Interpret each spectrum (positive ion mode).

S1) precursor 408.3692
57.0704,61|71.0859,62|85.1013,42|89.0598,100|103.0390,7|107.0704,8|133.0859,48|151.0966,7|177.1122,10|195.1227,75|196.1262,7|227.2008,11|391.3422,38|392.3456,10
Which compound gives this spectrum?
Tentatively 2-[2-[2-(2-tetradecoxyethoxy)ethoxy]ethoxy]ethanol, CCCCCCCCCCCCCCOCCOCCOCCOCCO or a related isomer (C22H46O5, [M+NH4]+). Retention time: 4.9 min.
Peaks: 57.0704 C4H9+; 71.0859 C5H11+; 85.1013 C6H13+; 103.0390 C4H7O3+; 107.0704 C4H11O3+; 151.0966 C6H15O4+; 195.1227 C8H19O5+; 391.3422 C22H47O5+ (NH3 lost)
Candidates for C22H46O5 [M+NH4]+, with the chance of each: 2-[2-[2-(2-tetradecoxyethoxy)ethoxy]ethoxy]ethanol, CCCCCCCCCCCCCCOCCOCCOCCOCCO: 0.69; none of these: 0.31

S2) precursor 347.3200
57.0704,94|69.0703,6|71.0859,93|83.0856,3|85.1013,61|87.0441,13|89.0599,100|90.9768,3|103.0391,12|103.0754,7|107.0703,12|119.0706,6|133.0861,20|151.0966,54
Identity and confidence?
By mass alone: 119.0706 C5H11O3+, 107.0703 C4H11O3+, 103.0391 C4H7O3+, 89.0599 C4H9O2+, 87.0441 C4H7O2+, 85.1013 C6H13+, 71.0859 C5H11+, 69.0703 C5H9+, 57.0704 C4H9+. Possible markers: 89.0599 (polyethylene glycol unit). Retention time: 4.9 min.

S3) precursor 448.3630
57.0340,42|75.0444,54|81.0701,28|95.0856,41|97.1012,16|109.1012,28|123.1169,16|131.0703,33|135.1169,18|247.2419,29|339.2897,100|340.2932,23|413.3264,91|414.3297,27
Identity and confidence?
Likely formula C24H46O6 ([M+NH4]+, ion C24H50NO6+). Retention time: 4.9 min.
Peaks: 57.0340 C3H5O+; 75.0444 C3H7O2+; 81.0701 C6H9+; 95.0856 C7H11+; 97.1012 C7H13+; 109.1012 C8H13+; 123.1169 C9H15+; 131.0703 C6H11O3+; 135.1169 C10H15+; 339.2897 C21H39O3+; 413.3264 C24H45O5+ (H2O + NH3 lost)
Candidates for C24H46O6 [M+NH4]+, with the chance of each: Diglyceryl monooleate, CCCCCCCCC=CCCCCCCCC(=O)OCC(O)COCC(O)CO: 0.30; CCCCCCCCC=CCCCCCCCC(=O)OC(CO)COCC(O)CO: 0.07; [2-(2,3-dihydroxypropoxy)-3-hydroxypropyl] octadec-9-enoate, CCCCCCCCC=CCCCCCCCC(=O)OCC(CO)OCC(O)CO: 0.05; CC(=CCCCC(=O)OCC(O)COCC(O)CO)CCCC(C)CCCC(C)C: 0.03; none of these: 0.55

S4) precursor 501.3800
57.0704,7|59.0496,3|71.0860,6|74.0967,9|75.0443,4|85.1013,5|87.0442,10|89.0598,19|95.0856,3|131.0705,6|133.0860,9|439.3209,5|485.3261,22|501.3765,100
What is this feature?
Ion formula probably C26H54NaO7+. Another ion of the same compound would help confirm this. Retention time: 4.9 min.
Peaks: 57.0704 C4H9+; 59.0496 C3H7O+; 71.0860 C5H11+; 75.0443 C3H7O2+; 85.1013 C6H13+; 87.0442 C4H7O2+; 95.0856 C7H11+; 131.0705 C6H11O3+; 501.3765 precursor

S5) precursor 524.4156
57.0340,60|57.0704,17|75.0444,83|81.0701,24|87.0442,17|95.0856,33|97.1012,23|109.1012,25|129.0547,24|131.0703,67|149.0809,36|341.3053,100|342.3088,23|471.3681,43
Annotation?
Likely formula C27H54O8 ([M+NH4]+, ion C27H58NO8+). Class: Glycerolipids. Retention time: 4.9 min.
Peaks: 57.0340 C3H5O+; 57.0704 C4H9+; 75.0444 C3H7O2+; 81.0701 C6H9+; 87.0442 C4H7O2+; 95.0856 C7H11+; 97.1012 C7H13+; 109.1012 C8H13+; 129.0547 C6H9O3+; 131.0703 C6H11O3+; 149.0809 C6H13O4+; 471.3681 C27H51O6+ (2 H2O + NH3 lost)
Candidates for C27H54O8 [M+NH4]+, with the chance of each: CCCCCCCCCCCCCCCCCC(=O)OCC(O)COCC(O)COCC(O)CO: 0.43; CC(C)CCCCCCCCCCCCCCC(=O)OCC(O)COCC(O)COCC(O)CO: 0.04; 1,3-bis(2,3-dihydroxypropoxy)propan-2-yl octadecanoate, CCCCCCCCCCCCCCCCCC(=O)OC(COCC(O)CO)COCC(O)CO: 0.03; none of these: 0.50

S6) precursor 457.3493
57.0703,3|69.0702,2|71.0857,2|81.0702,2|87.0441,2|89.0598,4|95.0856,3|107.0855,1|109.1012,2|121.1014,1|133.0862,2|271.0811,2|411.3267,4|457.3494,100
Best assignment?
By mass alone: 121.1014 C9H13+, 109.1012 C8H13+, 107.0855 C8H11+, 95.0856 C7H11+, 89.0598 C4H9O2+, 87.0441 C4H7O2+, 81.0702 C6H9+, 71.0857 C5H11+, 69.0702 C5H9+, 57.0703 C4H9+. Possible markers: 89.0598 (polyethylene glycol unit). Retention time: 4.9 min.

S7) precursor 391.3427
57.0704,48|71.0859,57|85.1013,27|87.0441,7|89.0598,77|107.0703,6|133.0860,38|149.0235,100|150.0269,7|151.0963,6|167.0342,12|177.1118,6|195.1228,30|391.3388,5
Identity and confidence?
Likely formula C22H46O5 ([M+H]+, ion C22H47O5+). Class: Organooxygen compounds. Retention time: 4.9 min.
Peaks: 57.0704 C4H9+; 71.0859 C5H11+; 85.1013 C6H13+; 87.0441 C4H7O2+; 107.0703 C4H11O3+; 151.0963 C6H15O4+; 195.1228 C8H19O5+; 391.3388 precursor
Candidates for C22H46O5 [M+H]+, with the chance of each: 2-[2-[2-(2-tetradecoxyethoxy)ethoxy]ethoxy]ethanol, CCCCCCCCCCCCCCOCCOCCOCCOCCO: 0.46; none of these: 0.54

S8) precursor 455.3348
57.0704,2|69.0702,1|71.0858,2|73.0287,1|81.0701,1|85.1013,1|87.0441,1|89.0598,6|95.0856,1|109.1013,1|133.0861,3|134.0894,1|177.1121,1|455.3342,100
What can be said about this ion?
Ion formula probably C26H47O6+. Possibly formed in the source. Retention time: 4.9 min.
Peaks: 57.0704 C4H9+; 69.0702 C5H9+; 71.0858 C5H11+; 73.0287 C3H5O2+; 81.0701 C6H9+; 85.1013 C6H13+; 87.0441 C4H7O2+; 95.0856 C7H11+; 109.1013 C8H13+; 455.3342 precursor

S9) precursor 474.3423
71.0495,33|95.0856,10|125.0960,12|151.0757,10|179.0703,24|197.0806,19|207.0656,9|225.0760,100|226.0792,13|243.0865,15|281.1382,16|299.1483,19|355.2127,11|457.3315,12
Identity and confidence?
By mass alone: 95.0856 C7H11+. Retention time: 4.9 min.

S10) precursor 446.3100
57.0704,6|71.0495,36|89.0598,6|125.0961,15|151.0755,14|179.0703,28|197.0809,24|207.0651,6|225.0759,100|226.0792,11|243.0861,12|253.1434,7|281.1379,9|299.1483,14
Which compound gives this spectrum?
Likely formula C23H40O7 ([M+NH4]+, ion C23H44NO7+). Retention time: 4.9 min.
Peaks: 57.0704 C4H9+; 71.0495 C4H7O+; 89.0598 C4H9O2+; 125.0961 C8H13O+; 151.0755 C9H11O2+; 179.0703 C10H11O3+; 197.0809 C10H13O4+; 207.0651 C11H11O4+; 225.0759 C11H13O5+; 243.0861 C11H15O6+

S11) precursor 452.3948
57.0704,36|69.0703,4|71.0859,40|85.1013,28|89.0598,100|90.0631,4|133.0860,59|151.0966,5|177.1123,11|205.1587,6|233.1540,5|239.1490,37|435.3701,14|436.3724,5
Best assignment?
Tentatively CCCCCCCCCCCCCCOCCOCCOCCOCCOCCO or a related isomer (C24H50O6, [M+NH4]+). Retention time: 4.9 min.
Peaks: 57.0704 C4H9+; 69.0703 C5H9+; 71.0859 C5H11+; 85.1013 C6H13+; 151.0966 C6H15O4+; 205.1587 C14H21O+; 239.1490 C10H23O6+; 435.3701 C24H51O6+ (NH3 lost)
Candidates for C24H50O6 [M+NH4]+, with the chance of each: CCCCCCCCCCCCCCOCCOCCOCCOCCOCCO: 0.55; none of these: 0.45

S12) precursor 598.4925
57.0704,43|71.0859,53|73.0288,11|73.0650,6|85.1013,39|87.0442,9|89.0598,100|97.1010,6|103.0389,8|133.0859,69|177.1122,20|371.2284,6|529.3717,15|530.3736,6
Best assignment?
Tentatively CCCCCCCCCCCCCCCOCCOCCOCCOCCOCCOCCOCCOCCO or a related isomer (C31H64O9, [M+NH4]+). Retention time: 4.9 min.
Peaks: 57.0704 C4H9+; 71.0859 C5H11+; 73.0288 C3H5O2+; 73.0650 C4H9O+; 85.1013 C6H13+; 87.0442 C4H7O2+; 97.1010 C7H13+; 103.0389 C4H7O3+; 371.2284 C16H35O9+
Candidates for C31H64O9 [M+NH4]+, with the chance of each: CCCCCCCCCCCCCCCOCCOCCOCCOCCOCCOCCOCCOCCO: 0.64; none of these: 0.36

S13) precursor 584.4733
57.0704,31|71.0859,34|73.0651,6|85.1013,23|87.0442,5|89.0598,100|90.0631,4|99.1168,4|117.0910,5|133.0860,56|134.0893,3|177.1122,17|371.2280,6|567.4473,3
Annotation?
Tentatively CCCCCCCCCCCCCCOCCOCCOCCOCCOCCOCCOCCOCCO or a related isomer (C30H62O9, [M+NH4]+). Retention time: 4.9 min.
Peaks: 57.0704 C4H9+; 71.0859 C5H11+; 73.0651 C4H9O+; 85.1013 C6H13+; 87.0442 C4H7O2+; 89.0598 C4H9O2+; 99.1168 C7H15+; 117.0910 C6H13O2+; 133.0860 C6H13O3+; 177.1122 C8H17O4+; 371.2280 C16H35O9+
Candidates for C30H62O9 [M+NH4]+, with the chance of each: CCCCCCCCCCCCCCOCCOCCOCCOCCOCCOCCOCCOCCO: 0.51; none of these: 0.49

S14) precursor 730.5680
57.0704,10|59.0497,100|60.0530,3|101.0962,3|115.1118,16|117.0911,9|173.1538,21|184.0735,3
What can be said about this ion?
Likely formula C37H76O12 ([M+NH4]+, ion C37H80NO12+). Retention time: 5.0 min.
Peaks: 57.0704 C4H9+; 59.0497 C3H7O+; 115.1118 C7H15O+; 117.0911 C6H13O2+; 173.1538 C10H21O2+
Candidates for C37H76O12 [M+NH4]+, with the chance of each: CCCCOCC(C)OCC(C)OCC(C)OCC(C)OCC(C)OCC(C)OCC(C)OCC(C)OCC(C)OCC(C)OCC(C)O: 0.35; CCCCOC(C)COC(C)COC(C)COC(C)COC(C)COC(C)COC(C)COC(C)COC(C)COC(C)COC(C)CO: 0.20; CCCCOCCCOCCCOCCCOCCCOCCCOCCCOCCCOCCCOCCCOCCCOCCCO: 0.03; none of these: 0.42

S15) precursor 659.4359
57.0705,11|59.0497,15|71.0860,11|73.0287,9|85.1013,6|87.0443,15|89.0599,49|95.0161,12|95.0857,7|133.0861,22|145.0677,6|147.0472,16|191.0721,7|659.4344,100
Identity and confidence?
By mass alone: 95.0857 C7H11+, 89.0599 C4H9O2+, 87.0443 C4H7O2+, 85.1013 C6H13+, 73.0287 C3H5O2+, 71.0860 C5H11+, 59.0497 C3H7O+, 57.0705 C4H9+. Possible markers: 89.0599 (polyethylene glycol unit). Retention time: 5.0 min.

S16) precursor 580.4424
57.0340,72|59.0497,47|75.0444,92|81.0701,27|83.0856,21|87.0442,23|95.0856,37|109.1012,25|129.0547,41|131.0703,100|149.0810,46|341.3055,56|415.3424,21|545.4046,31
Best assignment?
Likely formula C30H58O9 ([M+NH4]+, ion C30H62NO9+). A better scan would help confirm this. Retention time: 5.0 min.
Peaks: 57.0340 C3H5O+; 59.0497 C3H7O+; 75.0444 C3H7O2+; 81.0701 C6H9+; 83.0856 C6H11+; 87.0442 C4H7O2+; 95.0856 C7H11+; 109.1012 C8H13+; 129.0547 C6H9O3+; 131.0703 C6H11O3+; 149.0810 C6H13O4+; 341.3055 C21H41O3+; 415.3424 C24H47O5+; 545.4046 C30H57O8+ (H2O + NH3 lost)
Candidates for C30H58O9 [M+NH4]+, with the chance of each: CCCCCCC=CCCCCCCCC(=O)OCCOCCOCCOCCOCCOCCOCCO (in silico): 0.16; none of these: 0.84

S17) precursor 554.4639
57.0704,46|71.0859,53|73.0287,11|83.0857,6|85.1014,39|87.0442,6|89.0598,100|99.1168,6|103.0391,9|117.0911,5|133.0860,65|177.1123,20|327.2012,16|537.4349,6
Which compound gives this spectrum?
Likely formula C29H60O8 ([M+NH4]+, ion C29H64NO8+). Retention time: 5.0 min.
Peaks: 57.0704 C4H9+; 71.0859 C5H11+; 73.0287 C3H5O2+; 83.0857 C6H11+; 85.1014 C6H13+; 87.0442 C4H7O2+; 99.1168 C7H15+; 103.0391 C4H7O3+; 117.0911 C6H13O2+; 327.2012 C14H31O8+; 537.4349 C29H61O8+ (NH3 lost)
Candidates for C29H60O8 [M+NH4]+, with the chance of each: CCCCCCCCCCCCCCCOCCOCCOCCOCCOCCOCCOCCO: 0.30; none of these: 0.70

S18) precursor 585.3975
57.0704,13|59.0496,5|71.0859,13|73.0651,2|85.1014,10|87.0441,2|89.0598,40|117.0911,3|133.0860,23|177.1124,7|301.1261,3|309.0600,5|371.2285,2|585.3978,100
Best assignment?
Ion formula probably C30H58NaO9+. Another ion of the same compound would help confirm this. Retention time: 5.0 min.
Peaks: 57.0704 C4H9+; 59.0496 C3H7O+; 71.0859 C5H11+; 73.0651 C4H9O+; 85.1014 C6H13+; 87.0441 C4H7O2+; 89.0598 C4H9O2+; 117.0911 C6H13O2+; 133.0860 C6H13O3+; 177.1124 C8H17O4+; 301.1261 C12H22NaO7+; 371.2285 C16H35O9+; 585.3978 precursor

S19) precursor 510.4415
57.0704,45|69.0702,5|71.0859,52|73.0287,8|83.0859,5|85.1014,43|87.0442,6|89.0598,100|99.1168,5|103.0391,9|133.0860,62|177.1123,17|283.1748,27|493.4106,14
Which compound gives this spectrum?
By mass alone: 103.0391 C4H7O3+, 99.1168 C7H15+, 89.0598 C4H9O2+, 87.0442 C4H7O2+, 85.1014 C6H13+, 73.0287 C3H5O2+, 71.0859 C5H11+, 57.0704 C4H9+. Possible markers: 89.0598 (polyethylene glycol unit). Retention time: 5.0 min.

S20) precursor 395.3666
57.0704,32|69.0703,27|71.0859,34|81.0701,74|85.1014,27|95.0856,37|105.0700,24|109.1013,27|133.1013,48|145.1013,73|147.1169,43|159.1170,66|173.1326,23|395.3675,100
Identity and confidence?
Likely formula C29H50O2 ([M+H-2H2O]+, ion C29H47+). Retention time: 5.0 min.
Peaks: 57.0704 C4H9+; 69.0703 C5H9+; 71.0859 C5H11+; 81.0701 C6H9+; 85.1014 C6H13+; 95.0856 C7H11+; 105.0700 C8H9+; 109.1013 C8H13+; 133.1013 C10H13+; 145.1013 C11H13+; 147.1169 C11H15+; 159.1170 C12H15+; 173.1326 C13H17+; 395.3675 precursor

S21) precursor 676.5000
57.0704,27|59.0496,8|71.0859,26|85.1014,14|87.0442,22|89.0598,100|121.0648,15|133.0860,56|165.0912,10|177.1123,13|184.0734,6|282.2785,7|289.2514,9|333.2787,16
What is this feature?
Tentatively CCCCCCCCCCCCc1ccc(OCCOCCOCCOCCOCCOCCOCCOCCOCCO)cc1 or a related isomer (C36H66O10, [M+NH4]+). Retention time: 5.0 min.
Peaks: 57.0704 C4H9+; 59.0496 C3H7O+; 71.0859 C5H11+; 85.1014 C6H13+; 87.0442 C4H7O2+; 121.0648 C8H9O+; 165.0912 C10H13O2+; 282.2785 C18H36NO+; 289.2514 C20H33O+; 333.2787 C22H37O2+
Candidates for C36H66O10 [M+NH4]+, with the chance of each: CCCCCCCCCCCCc1ccc(OCCOCCOCCOCCOCCOCCOCCOCCOCCO)cc1: 0.31; none of these: 0.69

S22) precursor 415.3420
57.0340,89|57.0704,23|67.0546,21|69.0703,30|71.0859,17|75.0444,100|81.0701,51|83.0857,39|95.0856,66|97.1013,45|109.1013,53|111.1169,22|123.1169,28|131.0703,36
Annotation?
Likely formula C24H46O5 ([M+H]+, ion C24H47O5+). Class: Glycerolipids. Retention time: 5.0 min.
Peaks: 57.0340 C3H5O+; 57.0704 C4H9+; 67.0546 C5H7+; 69.0703 C5H9+; 71.0859 C5H11+; 75.0444 C3H7O2+; 81.0701 C6H9+; 83.0857 C6H11+; 95.0856 C7H11+; 97.1013 C7H13+; 109.1013 C8H13+; 111.1169 C8H15+; 123.1169 C9H15+; 131.0703 C6H11O3+
Candidates for C24H48O6 [M+H-H2O]+, with the chance of each: 3-(2,3-Dihydroxypropoxy)-2-hydroxypropyl stearate, CCCCCCCCCCCCCCCCCC(=O)OCC(O)COCC(O)CO: 0.11; [2-(2,3-dihydroxypropoxy)-3-hydroxypropyl] octadecanoate, CCCCCCCCCCCCCCCCCC(=O)OCC(CO)OCC(O)CO: 0.03; none of these: 0.86

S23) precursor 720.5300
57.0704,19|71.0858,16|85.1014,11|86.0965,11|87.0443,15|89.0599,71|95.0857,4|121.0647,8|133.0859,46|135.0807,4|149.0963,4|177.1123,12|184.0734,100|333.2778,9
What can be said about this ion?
By mass alone: 89.0599 C4H9O2+, 87.0443 C4H7O2+, 86.0965 C5H12N+, 85.1014 C6H13+, 71.0858 C5H11+, 57.0704 C4H9+. Possible markers: 89.0599 (polyethylene glycol unit). Retention time: 5.0 min.

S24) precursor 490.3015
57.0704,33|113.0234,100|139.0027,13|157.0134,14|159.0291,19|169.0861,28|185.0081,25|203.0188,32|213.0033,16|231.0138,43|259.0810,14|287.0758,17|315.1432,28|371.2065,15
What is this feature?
Likely formula C24H40O9 ([M+NH4]+, ion C24H44NO9+). Class: Carboxylic acids and derivatives. A better scan would help confirm this. Retention time: 5.0 min.
Peaks: 57.0704 C4H9+; 113.0234 C5H5O3+; 157.0134 C6H5O5+; 159.0291 C6H7O5+; 169.0861 C9H13O3+; 185.0081 C7H5O6+; 203.0188 C7H7O7+; 213.0033 C8H5O7+; 231.0138 C8H7O8+; 259.0810 C11H15O7+; 315.1432 C15H23O7+; 371.2065 C19H31O7+

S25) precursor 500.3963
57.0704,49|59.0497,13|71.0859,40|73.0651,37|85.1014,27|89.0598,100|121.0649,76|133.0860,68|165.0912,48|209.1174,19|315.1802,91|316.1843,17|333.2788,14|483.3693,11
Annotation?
Tentatively CCCCCCCCCCCCc1ccc(OCCOCCOCCOCCOCCO)cc1 or a related isomer (C28H50O6, [M+NH4]+). Retention time: 5.0 min.
Peaks: 57.0704 C4H9+; 59.0497 C3H7O+; 71.0859 C5H11+; 73.0651 C4H9O+; 85.1014 C6H13+; 121.0649 C8H9O+; 165.0912 C10H13O2+; 209.1174 C12H17O3+; 315.1802 C16H27O6+; 483.3693 C28H51O6+ (NH3 lost)
Candidates for C28H50O6 [M+NH4]+, with the chance of each: CCCCCCCCCCCCc1ccc(OCCOCCOCCOCCOCCO)cc1: 0.17; CCCCCCCCCC(C)(C)c1ccc(OCCOCCOCCOCCOCCO)cc1 (in silico): 0.05; none of these: 0.78

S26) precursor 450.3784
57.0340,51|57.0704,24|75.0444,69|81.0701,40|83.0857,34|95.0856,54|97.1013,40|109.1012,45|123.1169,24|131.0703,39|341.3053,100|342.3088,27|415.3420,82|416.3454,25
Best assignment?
Tentatively 3-(2,3-Dihydroxypropoxy)-2-hydroxypropyl stearate, CCCCCCCCCCCCCCCCCC(=O)OCC(O)COCC(O)CO or a related isomer (C24H48O6, [M+NH4]+). Retention time: 5.1 min.
Peaks: 57.0340 C3H5O+; 57.0704 C4H9+; 75.0444 C3H7O2+; 81.0701 C6H9+; 83.0857 C6H11+; 95.0856 C7H11+; 97.1013 C7H13+; 109.1012 C8H13+; 123.1169 C9H15+; 131.0703 C6H11O3+; 341.3053 C21H41O3+; 415.3420 C24H47O5+ (H2O + NH3 lost)
Candidates for C24H48O6 [M+NH4]+, with the chance of each: 3-(2,3-Dihydroxypropoxy)-2-hydroxypropyl stearate, CCCCCCCCCCCCCCCCCC(=O)OCC(O)COCC(O)CO: 0.53; CCCCCCCCCCCCCCCCCC(=O)OC(CO)COCC(O)CO: 0.09; CC(C)CCCCCCCCCCCCCCC(=O)OCC(O)COCC(O)CO: 0.05; [2-(2,3-dihydroxypropoxy)-3-hydroxypropyl] octadecanoate, CCCCCCCCCCCCCCCCCC(=O)OCC(CO)OCC(O)CO: 0.03; none of these: 0.30

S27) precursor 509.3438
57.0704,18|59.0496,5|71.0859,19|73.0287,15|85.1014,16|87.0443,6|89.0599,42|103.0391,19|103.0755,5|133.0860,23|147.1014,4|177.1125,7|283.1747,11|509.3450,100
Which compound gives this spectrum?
Ion formula probably C27H50NaO7+. Another ion of the same compound would help confirm this. Retention time: 5.1 min.
Peaks: 57.0704 C4H9+; 59.0496 C3H7O+; 71.0859 C5H11+; 73.0287 C3H5O2+; 85.1014 C6H13+; 87.0443 C4H7O2+; 103.0391 C4H7O3+; 103.0755 C5H11O2+; 147.1014 C7H15O3+; 283.1747 C12H27O7+; 509.3450 precursor

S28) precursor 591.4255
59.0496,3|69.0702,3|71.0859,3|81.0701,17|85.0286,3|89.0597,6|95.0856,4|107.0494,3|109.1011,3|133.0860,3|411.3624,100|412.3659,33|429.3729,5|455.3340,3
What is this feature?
Likely formula C35H58O7 ([M+H]+, ion C35H59O7+). Retention time: 5.1 min.
Peaks: 81.0701 C6H9+; 95.0856 C7H11+; 411.3624 C29H47O+; 429.3729 C29H49O2+
Candidates for C35H58O7 [M+H]+, with the chance of each: CCC(CCC(C)C1CCC2C3C(=O)C=C4CC(OC5OC(CO)C(O)C(O)C5O)CCC4(C)C3CCC12C)C(C)C: 0.49; none of these: 0.51

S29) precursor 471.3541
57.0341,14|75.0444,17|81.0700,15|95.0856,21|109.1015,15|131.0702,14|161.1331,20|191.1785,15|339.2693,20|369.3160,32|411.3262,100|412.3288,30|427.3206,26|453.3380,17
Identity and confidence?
By mass alone: 161.1331 C12H17+, 109.1015 C8H13+, 95.0856 C7H11+, 81.0700 C6H9+, 75.0444 C3H7O2+, 57.0341 C3H5O+. Retention time: 5.1 min.

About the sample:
Source: Homo sapiens
Mass spectrometer: Q Exactive
Sample metadata: material: feces; method: C18 reverse phase, positive ESI, Q Exactive; extract: ethanol-water (9:1); time: day 7
Keywords: SEED, untargeted metabolomics, fecal
